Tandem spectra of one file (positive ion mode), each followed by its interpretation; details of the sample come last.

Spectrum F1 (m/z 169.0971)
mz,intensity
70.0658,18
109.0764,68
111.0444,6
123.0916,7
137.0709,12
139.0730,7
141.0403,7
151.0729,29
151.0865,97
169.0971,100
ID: Likely formula C8H12N2O2 ([M+H]+, ion C8H13N2O2+). Confidence 0.81. It comes off at 2.2 min.
Peak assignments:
  169.0971 C8H13N2O2+ precursor
  151.0865 C8H11N2O+ (H2O lost)
  137.0709 C7H9N2O+ (CH4O lost)
  123.0916 C7H11N2+ (CH2O2 lost)
  111.0444 C6H7O2+ (C2H6N2 lost)
  109.0764 C6H9N2+ (C2H4O2 lost)
  70.0658 C4H8N+ (C4H5NO2 lost)

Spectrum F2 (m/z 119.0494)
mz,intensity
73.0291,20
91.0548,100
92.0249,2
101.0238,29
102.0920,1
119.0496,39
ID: Tentative composition C8H7O+. May be an in-source fragment. Confidence 0.54. It comes off at 2.2 min.
Peak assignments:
  119.0496 C8H7O+ precursor
  91.0548 C7H7+ (CO lost)

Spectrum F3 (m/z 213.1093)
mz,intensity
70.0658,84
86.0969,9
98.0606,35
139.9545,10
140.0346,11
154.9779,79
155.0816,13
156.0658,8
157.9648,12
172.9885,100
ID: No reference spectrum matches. No formula scored well. Small ions: 156.0658 C7H10NO3+, 155.0816 C7H11N2O2+, 140.0346 C6H6NO3+. It comes off at 2.2 min.

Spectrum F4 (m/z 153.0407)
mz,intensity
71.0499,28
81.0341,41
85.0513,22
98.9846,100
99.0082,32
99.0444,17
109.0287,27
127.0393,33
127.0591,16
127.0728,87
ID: Tentative composition C5H5N4O2+. A better scan would help confirm this. Some main peaks are unassigned, so the spectrum may be mixed. It comes off at 2.2 min.

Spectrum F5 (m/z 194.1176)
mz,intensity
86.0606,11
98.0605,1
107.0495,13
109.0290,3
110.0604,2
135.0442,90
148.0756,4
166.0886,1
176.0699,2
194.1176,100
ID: [M]+ of C11H16NO2; a weak lead is (4-carboxyphenyl)methyl-trimethylazanium, C[N+](C)(C)Cc1ccc(C(=O)O)cc1 or something close to it. Confidence 0.51. It comes off at 2.2 min.
Peak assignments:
  194.1176 C11H16NO2+ precursor
  148.0756 C9H10NO+ (C2H6O lost)
  135.0442 C8H7O2+ (C3H9N lost)
  107.0495 C7H7O+ (C4H9NO lost)
  86.0606 C4H8NO+
Candidates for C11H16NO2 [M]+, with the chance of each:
  (4-carboxyphenyl)methyl-trimethylazanium, C[N+](C)(C)Cc1ccc(C(=O)O)cc1 33%
  (3-carboxyphenyl)methyl-trimethylazanium, C[N+](C)(C)Cc1cccc(C(=O)O)c1 6%
  none of these 61%

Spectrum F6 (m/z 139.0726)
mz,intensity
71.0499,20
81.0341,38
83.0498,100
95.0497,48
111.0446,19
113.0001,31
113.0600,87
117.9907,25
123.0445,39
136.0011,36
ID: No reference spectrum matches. No formula scored well. Small ions: 95.0497 C6H7O+, 83.0498 C5H7O+, 81.0341 C5H5O+. It comes off at 2.2 min.

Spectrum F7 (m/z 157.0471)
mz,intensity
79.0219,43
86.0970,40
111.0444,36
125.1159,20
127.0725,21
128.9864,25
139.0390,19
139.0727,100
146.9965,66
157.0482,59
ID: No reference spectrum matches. No formula scored well. It comes off at 2.2 min.

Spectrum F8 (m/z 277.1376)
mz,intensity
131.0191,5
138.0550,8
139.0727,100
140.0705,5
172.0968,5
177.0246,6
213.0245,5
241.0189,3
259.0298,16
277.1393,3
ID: The ion at 139.0727 would be the monomer if this is a proton-bound dimer. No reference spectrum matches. No formula scored well. Small ions: 172.0968 C8H14NO3+. It comes off at 2.2 min.

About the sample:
Organism listed for the study: Streptomyces
Instrument: Q Exactive
This injection: extract: methanol
Study: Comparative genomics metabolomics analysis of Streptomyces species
